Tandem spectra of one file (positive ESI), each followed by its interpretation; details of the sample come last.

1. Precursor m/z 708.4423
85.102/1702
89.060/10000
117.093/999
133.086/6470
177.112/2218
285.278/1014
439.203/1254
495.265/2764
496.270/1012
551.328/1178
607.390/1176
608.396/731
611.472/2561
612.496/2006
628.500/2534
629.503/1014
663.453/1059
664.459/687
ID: Small ions: 89.060 C4H9O2+, 85.102 C6H13+. Often a marker: 89.060 (polyethylene glycol unit); isomers are possible. Candidate ion formulas, none certain: C33H68NNaO11P+ 0.23. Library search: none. Elutes at 6.1 min.

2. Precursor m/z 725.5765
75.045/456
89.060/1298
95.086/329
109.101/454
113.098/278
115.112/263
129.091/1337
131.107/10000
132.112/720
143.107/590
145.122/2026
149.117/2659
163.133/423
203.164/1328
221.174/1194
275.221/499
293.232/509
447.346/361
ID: Ion formula probably C39H81O11+. Another ion of the same compound would help confirm this. Elutes at 6.1 min.
Peaks: m/z 75.045 C3H7O2+ | m/z 109.101 C8H13+ | m/z 129.091 C7H13O2+ | m/z 131.107 C7H15O2+ | m/z 143.107 C8H15O2+ | m/z 145.122 C8H17O2+ | m/z 149.117 C7H17O3+ | m/z 163.133 C8H19O3+ | m/z 203.164 C11H23O3+ | m/z 221.174 C11H25O4+ | m/z 275.221 C15H31O4+ | m/z 293.232 C15H33O5+

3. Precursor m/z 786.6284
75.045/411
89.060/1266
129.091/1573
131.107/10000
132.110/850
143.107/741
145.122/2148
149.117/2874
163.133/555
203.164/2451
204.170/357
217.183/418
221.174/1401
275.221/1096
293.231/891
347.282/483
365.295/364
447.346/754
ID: Ion C41H88NO12+, likely [M+NH4]+ of C41H84O12; structure open. Class: Organooxygen compounds. This scan alone may not settle the call. Elutes at 6.1 min.
Ranked candidates for C41H84O12 [M+NH4]+: 0.10 CCCCCCCCCCCCCCOCC(C)OCC(C)OCC(C)OCC(C)OCC(C)OCCOCCOCCOCCOCCOCCO | 0.90 other
Peaks: m/z 129.091 C7H13O2+ | m/z 131.107 C7H15O2+ | m/z 143.107 C8H15O2+ | m/z 145.122 C8H17O2+ | m/z 149.117 C7H17O3+ | m/z 163.133 C8H19O3+ | m/z 203.164 C11H23O3+ | m/z 221.174 C11H25O4+ | m/z 275.221 C15H31O4+

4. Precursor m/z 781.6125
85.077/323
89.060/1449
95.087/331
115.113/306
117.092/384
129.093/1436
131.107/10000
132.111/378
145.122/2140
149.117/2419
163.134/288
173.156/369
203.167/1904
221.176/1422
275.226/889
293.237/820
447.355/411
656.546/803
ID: Small ions: 149.117 C7H17O3+, 89.060 C4H9O2+. No confident formula. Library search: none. Elutes at 6.1 min.

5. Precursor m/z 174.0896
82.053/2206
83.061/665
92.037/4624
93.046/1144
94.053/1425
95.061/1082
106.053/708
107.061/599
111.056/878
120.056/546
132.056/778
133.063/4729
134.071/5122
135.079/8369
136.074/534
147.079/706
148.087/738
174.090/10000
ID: Small ions: 134.071 C7H8N3+, 132.056 C7H6N3+, 120.056 C6H6N3+, 111.056 C5H7N2O+, 107.061 C6H7N2+, 95.061 C5H7N2+, 83.061 C4H7N2+. No confident formula. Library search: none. Elutes at 6.1 min.

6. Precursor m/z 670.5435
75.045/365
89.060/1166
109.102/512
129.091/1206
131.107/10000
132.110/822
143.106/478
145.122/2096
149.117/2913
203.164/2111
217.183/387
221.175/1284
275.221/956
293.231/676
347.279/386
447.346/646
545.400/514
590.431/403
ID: Ion formula probably C35H76NO10+. This scan alone may not settle the call. Elutes at 6.1 min.
Peaks: m/z 109.102 C8H13+ | m/z 129.091 C7H13O2+ | m/z 131.107 C7H15O2+ | m/z 143.106 C8H15O2+ | m/z 145.122 C8H17O2+ | m/z 149.117 C7H17O3+ | m/z 203.164 C11H23O3+ | m/z 221.175 C11H25O4+ | m/z 275.221 C15H31O4+

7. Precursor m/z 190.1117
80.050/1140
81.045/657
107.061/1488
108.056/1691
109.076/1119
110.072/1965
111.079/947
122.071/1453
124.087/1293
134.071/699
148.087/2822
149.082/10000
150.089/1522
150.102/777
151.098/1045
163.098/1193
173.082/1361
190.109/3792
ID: No confident formula. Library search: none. Elutes at 6.1 min.

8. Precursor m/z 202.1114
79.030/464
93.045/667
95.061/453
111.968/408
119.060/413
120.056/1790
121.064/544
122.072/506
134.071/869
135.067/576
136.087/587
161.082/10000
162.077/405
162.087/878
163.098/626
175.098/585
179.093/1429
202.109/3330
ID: No confident formula. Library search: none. Elutes at 6.1 min.

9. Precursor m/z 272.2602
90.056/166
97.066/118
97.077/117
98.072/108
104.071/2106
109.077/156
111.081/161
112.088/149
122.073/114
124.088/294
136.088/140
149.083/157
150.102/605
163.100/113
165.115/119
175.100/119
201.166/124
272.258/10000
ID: Ion formula probably C16H34NO2+. Elutes at 6.1 min.
Ranked candidates: 0.27 2-(Dodecyldimethylammonio)acetate, CCCCCCCCCCCC[N+](C)(C)CC(=O)[O-] as [M+H]+ | 0.04 Dodecyl methacrylate, C=C(C)C(=O)OCCCCCCCCCCCC as [M+NH4]+ | 0.69 other
Peaks: m/z 90.056 C3H8NO2+ | m/z 97.066 C6H9O+ | m/z 104.071 C4H10NO2+ | m/z 111.081 C7H11O+ | m/z 272.258 C16H34NO2+ precursor

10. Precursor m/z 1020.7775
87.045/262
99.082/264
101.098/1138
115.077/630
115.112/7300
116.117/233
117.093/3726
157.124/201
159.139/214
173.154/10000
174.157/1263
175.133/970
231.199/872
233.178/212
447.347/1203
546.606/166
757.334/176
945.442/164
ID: Ion C52H110NO17+, likely [M+NH4]+ of C52H106O17; structure open. This scan alone may not settle the call. Elutes at 6.1 min.
Peaks: m/z 115.112 C7H15O+ | m/z 173.154 C10H21O2+ | m/z 175.133 C9H19O3+ | m/z 447.347 C28H47O4+

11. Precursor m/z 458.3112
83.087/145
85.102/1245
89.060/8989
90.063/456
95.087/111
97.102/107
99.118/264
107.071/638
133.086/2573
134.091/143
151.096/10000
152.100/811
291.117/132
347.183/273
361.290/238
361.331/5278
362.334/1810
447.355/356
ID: Small ions: 107.071 C4H11O3+, 89.060 C4H9O2+, 85.102 C6H13+. Often a marker: 89.060 (polyethylene glycol unit); isomers are possible. No confident formula. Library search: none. Elutes at 6.2 min.

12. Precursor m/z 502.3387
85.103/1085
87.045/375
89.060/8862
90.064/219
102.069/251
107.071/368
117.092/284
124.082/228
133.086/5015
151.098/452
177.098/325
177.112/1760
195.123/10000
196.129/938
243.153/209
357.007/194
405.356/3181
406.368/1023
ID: Tentatively CCCCCCCCCCCCCCCOCCOCCOCCOCCOS(=O)(=O)O or a related isomer (C23H48O8S, [M+NH4]+). Class: Organic sulfuric acids and derivatives. Elutes at 6.2 min.
Ranked candidates for C23H48O8S [M+NH4]+: 0.64 CCCCCCCCCCCCCCCOCCOCCOCCOCCOS(=O)(=O)O | 0.36 other
Peaks: m/z 89.060 C4H9O2+ | m/z 133.086 C6H13O3+ | m/z 151.098 C6H15O4+ | m/z 177.112 C8H17O4+ | m/z 195.123 C8H19O5+ | m/z 405.356 C23H49O5+

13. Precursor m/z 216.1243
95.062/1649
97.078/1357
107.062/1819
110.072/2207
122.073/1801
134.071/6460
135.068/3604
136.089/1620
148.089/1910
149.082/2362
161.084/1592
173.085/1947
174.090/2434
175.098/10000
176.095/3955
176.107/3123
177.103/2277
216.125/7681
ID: Ion formula probably C11H14N5+. This spectrum alone may not be enough to confirm it. Elutes at 6.2 min.

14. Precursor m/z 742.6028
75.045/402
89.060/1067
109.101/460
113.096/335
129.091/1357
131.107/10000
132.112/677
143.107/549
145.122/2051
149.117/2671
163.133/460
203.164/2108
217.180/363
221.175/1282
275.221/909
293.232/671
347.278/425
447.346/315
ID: Ion C39H84NO11+, likely [M+NH4]+ of C39H80O11; structure open. Class: Organooxygen compounds. This scan alone may not settle the call. Elutes at 6.2 min.
Peaks: m/z 75.045 C3H7O2+ | m/z 109.101 C8H13+ | m/z 129.091 C7H13O2+ | m/z 131.107 C7H15O2+ | m/z 143.107 C8H15O2+ | m/z 145.122 C8H17O2+ | m/z 149.117 C7H17O3+ | m/z 163.133 C8H19O3+ | m/z 203.164 C11H23O3+ | m/z 221.175 C11H25O4+ | m/z 275.221 C15H31O4+ | m/z 293.232 C15H33O5+

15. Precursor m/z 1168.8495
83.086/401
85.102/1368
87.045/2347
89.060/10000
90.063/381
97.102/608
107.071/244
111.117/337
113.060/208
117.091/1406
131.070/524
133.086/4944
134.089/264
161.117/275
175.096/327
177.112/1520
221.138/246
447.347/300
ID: Tentatively CCCCCCCCCCCCCCCCCCOCCOCCOCCOCCOCCOCCOCCOCCOCCOCCOCCOCCOCCOCCOCCOCCOCCOCCOCCOCCO or a related isomer (C58H118O21, [M+NH4]+). Elutes at 6.2 min.
Ranked candidates for C58H118O21 [M+NH4]+: 0.53 CCCCCCCCCCCCCCCCCCOCCOCCOCCOCCOCCOCCOCCOCCOCCOCCOCCOCCOCCOCCOCCOCCOCCOCCOCCOCCO | 0.47 other
Peaks: m/z 83.086 C6H11+ | m/z 85.102 C6H13+ | m/z 87.045 C4H7O2+ | m/z 89.060 C4H9O2+ | m/z 97.102 C7H13+ | m/z 117.091 C6H13O2+ | m/z 131.070 C6H11O3+ | m/z 133.086 C6H13O3+ | m/z 177.112 C8H17O4+

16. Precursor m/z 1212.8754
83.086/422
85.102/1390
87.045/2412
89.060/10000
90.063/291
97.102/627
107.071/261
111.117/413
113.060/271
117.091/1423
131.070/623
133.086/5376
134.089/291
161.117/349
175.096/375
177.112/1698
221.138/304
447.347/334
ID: Ion C60H126NO22+, likely [M+NH4]+ of C60H122O22; structure open. Elutes at 6.2 min.
Ranked candidates for C60H122O22 [M+NH4]+: 0.42 CCCCCCCCCCCCCCCCCCOCCOCCOCCOCCOCCOCCOCCOCCOCCOCCOCCOCCOCCOCCOCCOCCOCCOCCOCCOCCOCCO | 0.58 other
Peaks: m/z 83.086 C6H11+ | m/z 85.102 C6H13+ | m/z 87.045 C4H7O2+ | m/z 89.060 C4H9O2+ | m/z 97.102 C7H13+ | m/z 111.117 C8H15+ | m/z 117.091 C6H13O2+ | m/z 131.070 C6H11O3+ | m/z 133.086 C6H13O3+ | m/z 177.112 C8H17O4+

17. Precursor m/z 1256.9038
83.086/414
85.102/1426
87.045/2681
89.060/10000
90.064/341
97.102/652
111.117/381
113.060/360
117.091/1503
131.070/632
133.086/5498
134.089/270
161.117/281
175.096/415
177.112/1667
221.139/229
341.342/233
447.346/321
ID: Ion C62H130NO23+, likely [M+NH4]+ of C62H126O23; structure open. Elutes at 6.2 min.
Ranked candidates for C62H126O23 [M+NH4]+: 0.41 CCCCCCCCCCCCCCCCCCOCCOCCOCCOCCOCCOCCOCCOCCOCCOCCOCCOCCOCCOCCOCCOCCOCCOCCOCCOCCOCCOCCO | 0.59 other
Peaks: m/z 83.086 C6H11+ | m/z 85.102 C6H13+ | m/z 87.045 C4H7O2+ | m/z 89.060 C4H9O2+ | m/z 97.102 C7H13+ | m/z 117.091 C6H13O2+ | m/z 131.070 C6H11O3+ | m/z 133.086 C6H13O3+ | m/z 175.096 C8H15O4+ | m/z 177.112 C8H17O4+

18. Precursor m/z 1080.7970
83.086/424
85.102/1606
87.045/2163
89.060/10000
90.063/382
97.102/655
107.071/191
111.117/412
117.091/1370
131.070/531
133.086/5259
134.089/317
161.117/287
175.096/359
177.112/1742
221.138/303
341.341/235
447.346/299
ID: Ion C54H114NO19+, likely [M+NH4]+ of C54H110O19; structure open. Elutes at 6.2 min.
Ranked candidates for C54H110O19 [M+NH4]+: 0.48 CCCCCCCCCCCCCCCCCCOCCOCCOCCOCCOCCOCCOCCOCCOCCOCCOCCOCCOCCOCCOCCOCCOCCOCCO | 0.52 other
Peaks: m/z 83.086 C6H11+ | m/z 85.102 C6H13+ | m/z 87.045 C4H7O2+ | m/z 89.060 C4H9O2+ | m/z 97.102 C7H13+ | m/z 111.117 C8H15+ | m/z 117.091 C6H13O2+ | m/z 131.070 C6H11O3+ | m/z 133.086 C6H13O3+ | m/z 177.112 C8H17O4+

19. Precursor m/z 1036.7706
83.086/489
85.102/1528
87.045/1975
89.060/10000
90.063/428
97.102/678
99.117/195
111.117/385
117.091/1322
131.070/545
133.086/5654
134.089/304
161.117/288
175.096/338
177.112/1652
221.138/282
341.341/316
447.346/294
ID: Ion C52H110NO18+, likely [M+NH4]+ of C52H106O18; structure open. Elutes at 6.2 min.
Ranked candidates for C52H106O18 [M+NH4]+: 0.48 CCCCCCCCCCCCCCCCCCOCCOCCOCCOCCOCCOCCOCCOCCOCCOCCOCCOCCOCCOCCOCCOCCOCCO | 0.52 other
Peaks: m/z 83.086 C6H11+ | m/z 85.102 C6H13+ | m/z 87.045 C4H7O2+ | m/z 89.060 C4H9O2+ | m/z 97.102 C7H13+ | m/z 117.091 C6H13O2+ | m/z 131.070 C6H11O3+ | m/z 133.086 C6H13O3+ | m/z 177.112 C8H17O4+

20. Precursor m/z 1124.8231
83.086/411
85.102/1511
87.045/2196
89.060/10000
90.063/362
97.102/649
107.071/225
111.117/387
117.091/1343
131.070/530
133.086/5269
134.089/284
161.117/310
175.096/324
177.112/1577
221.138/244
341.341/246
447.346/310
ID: Tentatively CCCCCCCCCCCCCCCCCCOCCOCCOCCOCCOCCOCCOCCOCCOCCOCCOCCOCCOCCOCCOCCOCCOCCOCCOCCO or a related isomer (C56H114O20, [M+NH4]+). Elutes at 6.2 min.
Ranked candidates for C56H114O20 [M+NH4]+: 0.41 CCCCCCCCCCCCCCCCCCOCCOCCOCCOCCOCCOCCOCCOCCOCCOCCOCCOCCOCCOCCOCCOCCOCCOCCOCCO | 0.59 other
Peaks: m/z 83.086 C6H11+ | m/z 85.102 C6H13+ | m/z 87.045 C4H7O2+ | m/z 89.060 C4H9O2+ | m/z 97.102 C7H13+ | m/z 117.091 C6H13O2+ | m/z 131.070 C6H11O3+ | m/z 133.086 C6H13O3+ | m/z 177.112 C8H17O4+

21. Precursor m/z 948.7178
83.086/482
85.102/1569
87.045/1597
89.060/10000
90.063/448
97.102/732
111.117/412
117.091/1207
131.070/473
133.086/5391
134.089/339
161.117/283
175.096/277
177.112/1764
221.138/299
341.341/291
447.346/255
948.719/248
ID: Ion C48H102NO16+, likely [M+NH4]+ of C48H98O16; structure open. Elutes at 6.2 min.
Ranked candidates for C48H98O16 [M+NH4]+: 0.48 CCCCCCCCCCCCCCCCCCOCCOCCOCCOCCOCCOCCOCCOCCOCCOCCOCCOCCOCCOCCOCCO | 0.52 other
Peaks: m/z 83.086 C6H11+ | m/z 85.102 C6H13+ | m/z 87.045 C4H7O2+ | m/z 89.060 C4H9O2+ | m/z 97.102 C7H13+ | m/z 111.117 C8H15+ | m/z 117.091 C6H13O2+ | m/z 131.070 C6H11O3+ | m/z 133.086 C6H13O3+ | m/z 177.112 C8H17O4+ | m/z 948.719 C48H102NO16+ precursor

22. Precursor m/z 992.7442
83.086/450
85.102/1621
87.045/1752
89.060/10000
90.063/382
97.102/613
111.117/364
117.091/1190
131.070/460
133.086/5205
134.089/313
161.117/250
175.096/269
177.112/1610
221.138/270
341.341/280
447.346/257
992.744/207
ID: Tentatively CCCCCCCCCCCCCCCCCCOCCOCCOCCOCCOCCOCCOCCOCCOCCOCCOCCOCCOCCOCCOCCOCCO or a related isomer (C50H102O17, [M+NH4]+). Elutes at 6.2 min.
Ranked candidates for C50H102O17 [M+NH4]+: 0.53 CCCCCCCCCCCCCCCCCCOCCOCCOCCOCCOCCOCCOCCOCCOCCOCCOCCOCCOCCOCCOCCOCCO | 0.04 CC(C)CCCCCCCCCCCCCCCOCCOCCOCCOCCOCCOCCOCCOCCOCCOCCOCCOCCOCCOCCOCCOCCO | 0.43 other
Peaks: m/z 83.086 C6H11+ | m/z 85.102 C6H13+ | m/z 87.045 C4H7O2+ | m/z 89.060 C4H9O2+ | m/z 97.102 C7H13+ | m/z 117.091 C6H13O2+ | m/z 131.070 C6H11O3+ | m/z 133.086 C6H13O3+ | m/z 177.112 C8H17O4+ | m/z 992.744 C50H106NO17+ precursor

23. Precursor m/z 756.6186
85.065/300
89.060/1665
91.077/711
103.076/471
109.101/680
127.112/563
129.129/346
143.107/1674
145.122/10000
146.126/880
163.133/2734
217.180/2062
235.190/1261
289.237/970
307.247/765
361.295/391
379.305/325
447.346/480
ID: Ion formula probably C40H86NO11+. This scan alone may not settle the call. Elutes at 6.2 min.
Peaks: m/z 103.076 C5H11O2+ | m/z 109.101 C8H13+ | m/z 127.112 C8H15O+ | m/z 143.107 C8H15O2+ | m/z 145.122 C8H17O2+ | m/z 163.133 C8H19O3+ | m/z 217.180 C12H25O3+ | m/z 235.190 C12H27O4+ | m/z 289.237 C16H33O4+ | m/z 307.247 C16H35O5+

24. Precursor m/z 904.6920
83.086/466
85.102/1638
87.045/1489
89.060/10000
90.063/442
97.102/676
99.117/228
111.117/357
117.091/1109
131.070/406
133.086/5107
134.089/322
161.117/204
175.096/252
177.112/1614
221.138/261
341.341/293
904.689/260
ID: Ion C46H98NO15+, likely [M+NH4]+ of C46H94O15; structure open. Class: Organooxygen compounds. Elutes at 6.2 min.
Ranked candidates for C46H94O15 [M+NH4]+: 0.48 CCCCCCCCCCCCCCCCCCOCCOCCOCCOCCOCCOCCOCCOCCOCCOCCOCCOCCOCCOCCO | 0.52 other
Peaks: m/z 83.086 C6H11+ | m/z 85.102 C6H13+ | m/z 87.045 C4H7O2+ | m/z 89.060 C4H9O2+ | m/z 97.102 C7H13+ | m/z 117.091 C6H13O2+ | m/z 131.070 C6H11O3+ | m/z 133.086 C6H13O3+ | m/z 177.112 C8H17O4+ | m/z 904.689 C46H98NO15+ precursor

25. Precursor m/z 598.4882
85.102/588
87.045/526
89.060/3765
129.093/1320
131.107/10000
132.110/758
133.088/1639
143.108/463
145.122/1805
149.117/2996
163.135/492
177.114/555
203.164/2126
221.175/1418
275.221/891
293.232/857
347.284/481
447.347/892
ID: Ion formula probably C31H68NO9+. Elutes at 6.2 min.
Peaks: m/z 85.102 C6H13+ | m/z 87.045 C4H7O2+ | m/z 131.107 C7H15O2+ | m/z 145.122 C8H17O2+ | m/z 149.117 C7H17O3+ | m/z 203.164 C11H23O3+ | m/z 221.175 C11H25O4+ | m/z 275.221 C15H31O4+ | m/z 293.232 C15H33O5+

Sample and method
Listed for the study as a whole: Homo sapiens, environmental samples
Mass spectrometer: Orbitrap (Q-Exactive)
Preparation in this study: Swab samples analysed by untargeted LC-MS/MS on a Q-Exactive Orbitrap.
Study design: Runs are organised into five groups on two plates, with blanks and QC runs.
Sample: material: swab
MassIVE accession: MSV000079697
